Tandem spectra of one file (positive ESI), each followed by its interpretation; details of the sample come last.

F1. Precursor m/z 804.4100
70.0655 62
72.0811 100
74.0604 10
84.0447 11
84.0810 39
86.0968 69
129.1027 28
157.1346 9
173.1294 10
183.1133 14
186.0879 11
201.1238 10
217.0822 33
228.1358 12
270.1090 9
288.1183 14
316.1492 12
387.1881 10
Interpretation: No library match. No confident formula. Low-mass fragments fit 86.0968 C5H12N+, 84.0810 C5H10N+, 84.0447 C4H6NO+, 72.0811 C4H10N+, 70.0655 C4H8N+. Commonly read as 86.0968 (leucine or isoleucine immonium), 84.0810 (lysine or pipecolate immonium), 70.0655 (proline immonium), though other structures fit. Observed at 2.3 min.

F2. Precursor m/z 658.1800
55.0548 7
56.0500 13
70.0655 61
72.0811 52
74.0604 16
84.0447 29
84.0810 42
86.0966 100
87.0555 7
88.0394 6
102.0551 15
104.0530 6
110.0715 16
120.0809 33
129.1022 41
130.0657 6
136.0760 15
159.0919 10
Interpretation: Tentative composition C29H37BrN7O4S+. Observed at 3.9 min.
Chance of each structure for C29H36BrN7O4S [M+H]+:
- C=CC(=O)Nc1cc(Nc2ncc(Br)c(Nc3ccccc3S(=O)(=O)C(C)C)n2)c(OC)cc1N1CCN(CC)CC1, p=0.10
- none of these, p=0.90

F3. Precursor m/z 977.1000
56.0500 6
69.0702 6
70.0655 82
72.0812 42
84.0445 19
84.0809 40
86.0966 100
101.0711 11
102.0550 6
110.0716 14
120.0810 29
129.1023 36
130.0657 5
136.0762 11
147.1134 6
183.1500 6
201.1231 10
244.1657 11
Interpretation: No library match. No confident formula. Low-mass fragments fit 120.0810 C8H10N+, 86.0966 C5H12N+, 84.0809 C5H10N+, 72.0812 C4H10N+, 70.0655 C4H8N+. Commonly read as 120.0810 (phenylalanine immonium), 86.0966 (leucine or isoleucine immonium), 84.0809 (lysine or pipecolate immonium), though other structures fit. Observed at 3.9 min.

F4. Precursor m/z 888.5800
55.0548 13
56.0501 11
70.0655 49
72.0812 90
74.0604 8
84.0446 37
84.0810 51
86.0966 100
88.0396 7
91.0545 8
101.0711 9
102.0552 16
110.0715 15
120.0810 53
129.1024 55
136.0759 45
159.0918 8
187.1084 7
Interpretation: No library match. No confident formula. Low-mass fragments fit 120.0810 C8H10N+, 86.0966 C5H12N+, 84.0810 C5H10N+, 72.0812 C4H10N+, 70.0655 C4H8N+. Commonly read as 120.0810 (phenylalanine immonium), 86.0966 (leucine or isoleucine immonium), 84.0810 (lysine or pipecolate immonium), though other structures fit. Observed at 4.5 min.

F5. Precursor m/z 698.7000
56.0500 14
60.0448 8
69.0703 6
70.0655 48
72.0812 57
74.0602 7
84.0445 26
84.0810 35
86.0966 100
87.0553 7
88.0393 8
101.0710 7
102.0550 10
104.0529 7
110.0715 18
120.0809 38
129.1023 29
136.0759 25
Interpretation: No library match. Formula candidates: C44H92NO4+ 0.15. Low-mass fragments fit 120.0809 C8H10N+, 86.0966 C5H12N+, 84.0810 C5H10N+, 72.0812 C4H10N+, 70.0655 C4H8N+. Commonly read as 120.0809 (phenylalanine immonium), 86.0966 (leucine or isoleucine immonium), 84.0810 (lysine or pipecolate immonium), though other structures fit. Observed at 4.6 min.

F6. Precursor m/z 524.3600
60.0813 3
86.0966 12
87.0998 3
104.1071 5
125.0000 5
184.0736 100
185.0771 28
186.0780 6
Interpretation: Tentative composition C26H53NO7P+. What was isolated is the M+2 isotope of that ion. Observed at 6.3 min.

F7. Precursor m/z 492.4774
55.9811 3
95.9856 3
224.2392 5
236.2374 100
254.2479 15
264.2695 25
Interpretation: Tentatively the lipid Cer 32:1;O2 (C32H63NO3, [M+H-H2O]+). Observed at 9.9 min.

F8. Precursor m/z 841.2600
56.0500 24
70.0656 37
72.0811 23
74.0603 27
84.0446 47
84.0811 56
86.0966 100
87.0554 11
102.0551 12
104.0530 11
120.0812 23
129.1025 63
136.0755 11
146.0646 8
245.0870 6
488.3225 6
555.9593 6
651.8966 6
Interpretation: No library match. No confident formula. Low-mass fragments fit 86.0966 C5H12N+, 84.0811 C5H10N+, 84.0446 C4H6NO+, 74.0603 C3H8NO+, 70.0656 C4H8N+. Commonly read as 86.0966 (leucine or isoleucine immonium), 84.0811 (lysine or pipecolate immonium), 84.0446 (glutamate or glutamine fragment), though other structures fit. Observed at 12.0 min.

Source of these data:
Organism or sample type: Mus musculus
MS platform: Q Exactive
Material: duodenum
Method: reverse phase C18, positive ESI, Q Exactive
Extract: methanol-water (1:1)
Project: ABX 3D Mouse Plates 1-16
